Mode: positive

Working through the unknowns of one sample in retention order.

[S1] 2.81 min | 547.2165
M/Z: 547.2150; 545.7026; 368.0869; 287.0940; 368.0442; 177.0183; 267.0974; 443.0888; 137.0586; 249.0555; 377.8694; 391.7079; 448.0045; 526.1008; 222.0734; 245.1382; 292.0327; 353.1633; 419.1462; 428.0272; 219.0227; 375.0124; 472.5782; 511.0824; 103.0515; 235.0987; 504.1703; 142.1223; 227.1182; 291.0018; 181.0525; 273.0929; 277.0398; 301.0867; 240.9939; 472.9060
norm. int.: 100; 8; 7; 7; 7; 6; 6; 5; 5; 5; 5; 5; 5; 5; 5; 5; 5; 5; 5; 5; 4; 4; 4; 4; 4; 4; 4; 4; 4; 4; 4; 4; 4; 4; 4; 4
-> Tentative composition C26H36NaO11+. A better scan would help confirm this.

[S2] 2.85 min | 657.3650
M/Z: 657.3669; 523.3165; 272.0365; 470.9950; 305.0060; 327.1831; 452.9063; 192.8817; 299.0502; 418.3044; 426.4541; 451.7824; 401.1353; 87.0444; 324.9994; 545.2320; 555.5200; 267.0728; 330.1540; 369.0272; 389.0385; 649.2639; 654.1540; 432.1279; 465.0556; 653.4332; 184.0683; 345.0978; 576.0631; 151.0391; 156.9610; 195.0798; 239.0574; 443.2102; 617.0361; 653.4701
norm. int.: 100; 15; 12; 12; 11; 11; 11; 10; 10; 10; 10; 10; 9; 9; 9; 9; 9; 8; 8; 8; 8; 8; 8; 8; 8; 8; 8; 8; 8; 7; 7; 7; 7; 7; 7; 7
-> Tentative composition C28H58NaO15+. This ion alone may not settle the call.

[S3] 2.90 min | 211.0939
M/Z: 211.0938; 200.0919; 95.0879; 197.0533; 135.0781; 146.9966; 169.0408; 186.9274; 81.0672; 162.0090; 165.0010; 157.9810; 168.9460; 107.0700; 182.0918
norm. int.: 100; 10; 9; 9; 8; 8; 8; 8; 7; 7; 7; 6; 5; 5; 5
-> Tentative composition C9H16NaO4+. A better scan would help confirm this.

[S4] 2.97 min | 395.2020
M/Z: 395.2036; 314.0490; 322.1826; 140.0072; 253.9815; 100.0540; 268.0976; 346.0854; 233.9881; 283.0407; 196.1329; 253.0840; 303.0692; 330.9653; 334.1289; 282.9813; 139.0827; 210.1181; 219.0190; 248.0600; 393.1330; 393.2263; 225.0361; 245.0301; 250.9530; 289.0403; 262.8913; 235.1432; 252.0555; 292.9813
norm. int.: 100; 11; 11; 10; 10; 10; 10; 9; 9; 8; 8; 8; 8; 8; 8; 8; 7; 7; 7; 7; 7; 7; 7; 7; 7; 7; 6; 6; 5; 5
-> Tentative composition C19H32NaO7+. This ion alone may not settle the call.

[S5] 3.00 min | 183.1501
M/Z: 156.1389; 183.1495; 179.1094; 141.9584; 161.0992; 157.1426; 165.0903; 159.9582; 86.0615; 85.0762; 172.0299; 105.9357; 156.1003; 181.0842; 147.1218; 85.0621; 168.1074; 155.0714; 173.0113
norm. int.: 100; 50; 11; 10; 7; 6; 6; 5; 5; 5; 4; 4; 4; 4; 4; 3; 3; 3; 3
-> C10H19N2O+; most likely C10H18N2O as [M+H]+. No structure assigned. A better scan would help confirm this.
Peak formulas, by exact mass: 183.1495 precursor | 156.1389 C9H18NO+ loss of HCN | 85.0762 C4H9N2+ loss of C6H10O

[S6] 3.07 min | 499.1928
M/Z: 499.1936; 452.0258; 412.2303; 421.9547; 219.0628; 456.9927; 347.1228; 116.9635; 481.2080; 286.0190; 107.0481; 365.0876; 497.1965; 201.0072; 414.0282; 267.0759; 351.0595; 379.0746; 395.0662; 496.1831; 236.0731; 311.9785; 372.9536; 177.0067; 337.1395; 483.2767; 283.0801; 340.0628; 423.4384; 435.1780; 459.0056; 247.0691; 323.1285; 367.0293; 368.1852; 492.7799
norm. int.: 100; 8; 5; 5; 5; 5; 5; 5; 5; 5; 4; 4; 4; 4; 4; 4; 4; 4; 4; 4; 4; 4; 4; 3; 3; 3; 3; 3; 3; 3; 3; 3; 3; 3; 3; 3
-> Tentative composition C25H32NaO9+. A better scan would help confirm this.

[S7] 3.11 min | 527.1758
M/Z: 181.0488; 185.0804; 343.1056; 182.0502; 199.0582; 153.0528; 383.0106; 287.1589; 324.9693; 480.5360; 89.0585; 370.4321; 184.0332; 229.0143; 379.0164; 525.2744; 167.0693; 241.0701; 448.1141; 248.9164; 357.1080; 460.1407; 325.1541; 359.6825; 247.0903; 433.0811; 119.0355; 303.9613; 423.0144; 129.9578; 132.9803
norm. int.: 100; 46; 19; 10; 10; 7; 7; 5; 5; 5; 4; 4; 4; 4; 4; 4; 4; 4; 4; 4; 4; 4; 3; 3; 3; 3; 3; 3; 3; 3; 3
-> C24H31O13+; most likely C24H30O13 as [M+H]+. No structure assigned. Class: Tannins.
Ranked candidates for C24H30O13 [M+H]+: COc1cc(C(=O)OCC2OC(Oc3cc(OC)c(OC)c(OC)c3)C(O)C(O)C2O)cc(OC)c1O 0.21 | COc1cc(OC)c(OC2OC(COC(=O)c3cc(OC)c(O)c(OC)c3)C(O)C(O)C2O)c(OC)c1 (in silico) 0.03 | none of these 0.76
Peak formulas, by exact mass: 185.0804 C9H13O4+ | 181.0488 C9H9O4+

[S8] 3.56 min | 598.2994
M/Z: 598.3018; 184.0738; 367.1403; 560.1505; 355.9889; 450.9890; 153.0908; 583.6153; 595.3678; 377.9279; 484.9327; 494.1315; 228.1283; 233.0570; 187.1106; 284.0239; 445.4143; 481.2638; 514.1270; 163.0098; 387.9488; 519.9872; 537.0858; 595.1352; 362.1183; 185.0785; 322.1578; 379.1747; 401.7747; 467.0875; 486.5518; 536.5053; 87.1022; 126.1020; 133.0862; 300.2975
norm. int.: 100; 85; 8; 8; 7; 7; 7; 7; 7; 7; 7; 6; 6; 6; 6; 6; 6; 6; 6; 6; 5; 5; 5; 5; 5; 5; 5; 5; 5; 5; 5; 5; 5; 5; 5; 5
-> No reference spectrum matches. No formula scored well. Fragments with one fitting formula: 133.0862 C6H13O3+, 126.1020 C6H12N3+.

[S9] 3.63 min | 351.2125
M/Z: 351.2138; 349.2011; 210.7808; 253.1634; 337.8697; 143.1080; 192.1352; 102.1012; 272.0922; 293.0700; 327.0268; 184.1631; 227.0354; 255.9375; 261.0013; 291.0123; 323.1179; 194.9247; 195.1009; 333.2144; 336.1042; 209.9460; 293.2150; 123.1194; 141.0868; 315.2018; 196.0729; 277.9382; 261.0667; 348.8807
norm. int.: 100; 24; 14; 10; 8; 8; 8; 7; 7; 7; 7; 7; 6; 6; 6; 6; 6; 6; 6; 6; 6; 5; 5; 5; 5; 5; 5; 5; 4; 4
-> Tentative composition C18H32NaO5+. A better scan would help confirm this.

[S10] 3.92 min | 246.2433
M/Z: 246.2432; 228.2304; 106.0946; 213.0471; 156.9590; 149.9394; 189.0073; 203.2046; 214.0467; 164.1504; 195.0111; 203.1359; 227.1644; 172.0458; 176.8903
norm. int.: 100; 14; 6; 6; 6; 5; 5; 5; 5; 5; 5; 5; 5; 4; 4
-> The ion is C14H32NO2+. A better scan would help confirm this.

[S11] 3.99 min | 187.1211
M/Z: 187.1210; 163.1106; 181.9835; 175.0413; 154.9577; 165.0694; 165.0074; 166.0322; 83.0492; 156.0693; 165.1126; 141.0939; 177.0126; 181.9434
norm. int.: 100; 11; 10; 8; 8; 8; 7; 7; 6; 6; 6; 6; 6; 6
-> Tentative composition C10H16N2Na+. This ion alone may not settle the call.

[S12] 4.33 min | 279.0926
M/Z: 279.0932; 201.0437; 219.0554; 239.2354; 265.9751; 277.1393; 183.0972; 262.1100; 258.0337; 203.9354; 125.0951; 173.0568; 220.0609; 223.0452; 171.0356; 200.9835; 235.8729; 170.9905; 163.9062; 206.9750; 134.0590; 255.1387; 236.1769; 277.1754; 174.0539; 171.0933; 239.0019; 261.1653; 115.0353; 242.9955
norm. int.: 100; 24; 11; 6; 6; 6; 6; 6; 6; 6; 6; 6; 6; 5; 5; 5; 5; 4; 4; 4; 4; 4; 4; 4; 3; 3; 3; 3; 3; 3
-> Tentative composition C18H16OP+.

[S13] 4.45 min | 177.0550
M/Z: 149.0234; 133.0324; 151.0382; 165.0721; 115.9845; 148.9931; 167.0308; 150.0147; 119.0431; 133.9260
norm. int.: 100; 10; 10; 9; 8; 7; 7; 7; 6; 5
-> Tentative composition C10H9O3+.
Ranked candidates: Monoethyl phthalate, CCOC(=O)c1ccccc1C(=O)O as [M+H-H2O]+ 0.20 | 2-methylfuro[2,3-f][1,3]benzodioxole, CC1Oc2cc3ccoc3cc2O1 as [M+H]+ 0.05 | none of these 0.75
Peak formulas, by exact mass: 151.0382 C8H7O3+ loss of C2H2 | 149.0234 C8H5O3+ loss of C2H4

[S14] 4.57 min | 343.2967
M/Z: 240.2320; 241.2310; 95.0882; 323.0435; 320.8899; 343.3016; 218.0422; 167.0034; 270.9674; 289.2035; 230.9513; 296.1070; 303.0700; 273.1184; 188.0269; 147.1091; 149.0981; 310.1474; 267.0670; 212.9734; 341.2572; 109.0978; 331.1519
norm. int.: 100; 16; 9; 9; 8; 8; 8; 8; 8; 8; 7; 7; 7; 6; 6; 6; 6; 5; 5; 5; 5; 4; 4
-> Tentative composition C19H39N2O3+. Class: Carboxylic acids and derivatives.
Peak formulas, by exact mass: 240.2320 C15H30NO+

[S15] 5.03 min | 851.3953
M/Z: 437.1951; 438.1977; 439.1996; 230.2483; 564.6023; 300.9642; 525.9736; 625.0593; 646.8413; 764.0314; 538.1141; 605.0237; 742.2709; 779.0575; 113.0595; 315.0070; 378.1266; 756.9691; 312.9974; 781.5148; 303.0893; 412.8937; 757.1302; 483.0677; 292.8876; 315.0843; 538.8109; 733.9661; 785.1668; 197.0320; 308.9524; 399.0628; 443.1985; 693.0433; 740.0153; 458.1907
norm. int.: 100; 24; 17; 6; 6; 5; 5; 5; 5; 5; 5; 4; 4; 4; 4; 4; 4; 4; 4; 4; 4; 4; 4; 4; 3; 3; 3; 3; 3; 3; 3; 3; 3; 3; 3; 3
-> Tentative composition C48H60NaO12+. A better scan would help confirm this.
Peak formulas, by exact mass: 437.1951 C26H29O6+ | 113.0595 C6H9O2+

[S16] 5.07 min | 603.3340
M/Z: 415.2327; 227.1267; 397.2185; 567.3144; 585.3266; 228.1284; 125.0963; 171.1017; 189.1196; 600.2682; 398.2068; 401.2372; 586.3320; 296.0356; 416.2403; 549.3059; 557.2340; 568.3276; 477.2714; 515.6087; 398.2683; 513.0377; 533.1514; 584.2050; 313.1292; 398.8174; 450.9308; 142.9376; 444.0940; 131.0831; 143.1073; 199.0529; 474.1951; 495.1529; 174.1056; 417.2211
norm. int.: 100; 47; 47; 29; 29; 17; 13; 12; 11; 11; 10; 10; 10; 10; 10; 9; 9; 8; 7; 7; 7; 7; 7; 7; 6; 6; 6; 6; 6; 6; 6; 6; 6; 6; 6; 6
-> Tentative composition C30H51O12+.
Peak formulas, by exact mass: 585.3266 C30H49O11+ loss of H2O | 567.3144 C30H47O10+ loss of 2 H2O | 549.3059 C30H45O9+ loss of 3 H2O | 415.2327 C21H35O8+ | 401.2372 C17H37O10+ | 227.1267 C12H19O4+ | 171.1017 C9H15O3+ | 143.1073 C8H15O2+ | 125.0963 C8H13O+
